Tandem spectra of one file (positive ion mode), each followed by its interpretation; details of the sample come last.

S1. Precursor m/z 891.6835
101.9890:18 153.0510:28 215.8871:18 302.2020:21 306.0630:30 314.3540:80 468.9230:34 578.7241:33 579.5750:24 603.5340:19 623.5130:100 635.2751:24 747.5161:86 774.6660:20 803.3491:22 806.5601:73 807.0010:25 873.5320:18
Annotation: Tentative composition C55H96KO6+. This ion alone may not settle the call. tR 40.1 min.

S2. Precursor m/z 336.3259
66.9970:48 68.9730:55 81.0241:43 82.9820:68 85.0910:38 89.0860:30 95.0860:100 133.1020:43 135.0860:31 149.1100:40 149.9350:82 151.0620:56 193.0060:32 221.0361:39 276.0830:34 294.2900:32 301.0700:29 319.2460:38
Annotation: Tentative composition C22H42NO+. tR 40.0 min.

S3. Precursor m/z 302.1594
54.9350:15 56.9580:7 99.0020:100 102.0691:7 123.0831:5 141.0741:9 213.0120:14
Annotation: Tentative composition C14H24NO6+. A better scan would help confirm this. Some main peaks are unassigned, so the spectrum may be mixed. tR 40.1 min.

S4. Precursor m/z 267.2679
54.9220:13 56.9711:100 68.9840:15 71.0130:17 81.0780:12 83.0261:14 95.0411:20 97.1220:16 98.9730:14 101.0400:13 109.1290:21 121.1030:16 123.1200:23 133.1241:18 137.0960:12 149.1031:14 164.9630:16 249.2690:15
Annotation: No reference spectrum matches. Formula: undetermined. tR 40.1 min.

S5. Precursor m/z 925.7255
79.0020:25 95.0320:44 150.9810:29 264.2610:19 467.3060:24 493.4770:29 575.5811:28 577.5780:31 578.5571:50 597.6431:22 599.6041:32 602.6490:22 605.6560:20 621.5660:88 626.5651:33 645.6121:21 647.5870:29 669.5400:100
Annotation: The ion is C59H98NaO6+. This ion alone may not settle the call. tR 40.0 min.

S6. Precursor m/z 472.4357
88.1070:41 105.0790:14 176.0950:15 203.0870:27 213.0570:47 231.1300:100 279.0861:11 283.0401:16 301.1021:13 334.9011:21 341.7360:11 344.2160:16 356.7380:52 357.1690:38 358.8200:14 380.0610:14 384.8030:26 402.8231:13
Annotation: Tentative composition C28H58NO4+. Some main peaks are unassigned, so the spectrum may be mixed. tR 40.1 min.

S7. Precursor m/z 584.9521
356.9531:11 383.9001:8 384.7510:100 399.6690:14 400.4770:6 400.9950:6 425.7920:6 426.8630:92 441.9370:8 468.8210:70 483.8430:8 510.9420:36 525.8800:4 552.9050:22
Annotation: Likely inorganic or metal-containing ion. Confidence 0.65. tR 40.1 min.

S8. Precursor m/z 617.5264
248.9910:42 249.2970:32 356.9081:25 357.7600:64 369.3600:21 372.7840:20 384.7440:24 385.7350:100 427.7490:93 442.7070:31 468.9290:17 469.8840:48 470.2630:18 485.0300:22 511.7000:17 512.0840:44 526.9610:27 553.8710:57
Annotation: Tentative composition C41H70NaO2+. This ion alone may not settle the call. Some main peaks are unassigned, so the spectrum may be mixed. tR 40.1 min.

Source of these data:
Organism or sample type: Homo sapiens
Acquired on: Orbitrap Eclipse
Preparation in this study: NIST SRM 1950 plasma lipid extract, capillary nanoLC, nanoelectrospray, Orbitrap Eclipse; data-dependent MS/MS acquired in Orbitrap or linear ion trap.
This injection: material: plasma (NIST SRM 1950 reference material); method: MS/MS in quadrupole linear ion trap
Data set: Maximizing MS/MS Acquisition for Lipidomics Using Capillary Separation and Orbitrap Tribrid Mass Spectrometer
Tags: lipidomics, nanoLC, tribrid instrument
